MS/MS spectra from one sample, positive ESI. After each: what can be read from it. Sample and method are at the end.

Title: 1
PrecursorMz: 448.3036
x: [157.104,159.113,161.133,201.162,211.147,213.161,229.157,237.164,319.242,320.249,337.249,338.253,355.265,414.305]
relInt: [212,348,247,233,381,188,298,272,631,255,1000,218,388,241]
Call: Tentatively 7-oxo-glycolithocholate, CC(CCC(=O)NCC(=O)O)C1CCC2C3C(=O)CC4CC(O)CCC4(C)C3CCC12C or a related isomer (C26H41NO5, [M+H]+). Class: Steroids and steroid derivatives. Observed at 12.3 min.
Structure candidates for C26H41NO5 [M+H]+, most likely first: 7-oxo-glycolithocholate, CC(CCC(=O)NCC(=O)O)C1CCC2C3C(=O)CC4CC(O)CCC4(C)C3CCC12C 0.37; something else 0.63
Peaks: 337.249 C24H33O+; 319.242 C24H31+; 237.164 C18H21+; 229.157 C16H21O+; 213.161 C16H21+; 211.147 C16H19+; 201.162 C15H21+; 161.133 C12H17+

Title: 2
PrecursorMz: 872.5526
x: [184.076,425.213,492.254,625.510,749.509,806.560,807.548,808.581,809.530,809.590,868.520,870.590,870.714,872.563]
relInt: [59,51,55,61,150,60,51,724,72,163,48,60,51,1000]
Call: Tentative composition C48H84KNO8P+. Another ion of the same compound would help confirm this. Observed at 8.9 min.

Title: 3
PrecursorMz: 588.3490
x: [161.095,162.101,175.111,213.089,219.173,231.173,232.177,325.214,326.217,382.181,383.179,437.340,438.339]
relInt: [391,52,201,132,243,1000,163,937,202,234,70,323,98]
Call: Ranked ion formulas (unconfirmed): C31H51NNaO8+, score 0.13. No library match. Observed at 8.5 min.

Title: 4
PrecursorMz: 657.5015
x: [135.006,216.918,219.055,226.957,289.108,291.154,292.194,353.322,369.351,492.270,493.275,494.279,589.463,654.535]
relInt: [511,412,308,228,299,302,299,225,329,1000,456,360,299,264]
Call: Tentative composition C39H70NaO6+. A better scan would help confirm this. Observed at 9.8 min.

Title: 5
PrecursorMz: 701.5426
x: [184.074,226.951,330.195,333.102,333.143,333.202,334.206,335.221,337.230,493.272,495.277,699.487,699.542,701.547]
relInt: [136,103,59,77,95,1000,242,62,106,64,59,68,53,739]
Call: Likely formula C45H74O4 ([M+Na]+, ion C45H74NaO4+). A better scan would help confirm this. Observed at 9.3 min.
Peaks: 701.547 precursor; 337.230 C18H34NaO4+; 335.221 C20H31O4+; 333.143 C20H22NaO3+

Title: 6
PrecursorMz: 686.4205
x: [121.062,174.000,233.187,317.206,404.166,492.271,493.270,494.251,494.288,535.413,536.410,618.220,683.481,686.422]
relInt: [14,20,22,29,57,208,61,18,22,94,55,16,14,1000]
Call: Ranked ion formulas (unconfirmed): C37H61NNaO9+, score 0.08. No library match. Observed at 9.3 min.

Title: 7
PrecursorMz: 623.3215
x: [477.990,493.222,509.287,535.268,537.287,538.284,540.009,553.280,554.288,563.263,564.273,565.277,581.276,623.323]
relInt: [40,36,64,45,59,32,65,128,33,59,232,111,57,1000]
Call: Mass differences fit C3H6 to 581.276. Formula: undetermined. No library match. Observed at 8.6 min.

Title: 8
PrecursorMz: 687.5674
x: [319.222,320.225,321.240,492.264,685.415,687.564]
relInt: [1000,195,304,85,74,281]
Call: Probably CE 18:2;O, C45H76O3, as [M+Na]+. Observed at 12.0 min.
Peaks: 687.564 precursor; 319.222 C18H32NaO3+

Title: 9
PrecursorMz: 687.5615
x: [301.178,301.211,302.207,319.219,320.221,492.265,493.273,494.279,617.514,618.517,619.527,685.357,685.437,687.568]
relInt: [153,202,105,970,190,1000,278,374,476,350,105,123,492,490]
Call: Tentative composition C42H80KO4+. Another ion of the same compound would help confirm this. Much of the strong signal is not assigned to this ion. Observed at 10.5 min.

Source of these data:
Source given for the study: animalia
Instrument: maXis
Preparation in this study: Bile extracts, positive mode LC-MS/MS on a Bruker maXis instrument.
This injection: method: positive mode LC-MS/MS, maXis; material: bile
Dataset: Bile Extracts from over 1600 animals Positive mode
Tags: Bile Acids, Animals, Bile Salts
